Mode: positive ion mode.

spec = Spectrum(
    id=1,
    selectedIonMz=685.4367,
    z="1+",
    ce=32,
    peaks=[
    (317.207, 1),
    (670.413, 1, "C41H60NaO4P+•"),
    (685.436, 100, "precursor")
]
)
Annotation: Tentatively Tris(2,4-di-tert-butylphenyl)phosphate, CC(C)(C)c1ccc(OP(=O)(Oc2ccc(C(C)(C)C)cc2C(C)(C)C)Oc2ccc(C(C)(C)C)cc2C(C)(C)C)c(C(C)(C)C)c1 (C42H63O4P, [M+Na]+). Another ion of the same compound would help confirm this. Elutes at 1142 s.

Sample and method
Organism: Homo sapiens
Acquired on: Thermo Q Exactive HF-X Orbitrap
Material: seminal plasma
Birth outcome: Not-live birth
Clinical group: low semen quality
Sample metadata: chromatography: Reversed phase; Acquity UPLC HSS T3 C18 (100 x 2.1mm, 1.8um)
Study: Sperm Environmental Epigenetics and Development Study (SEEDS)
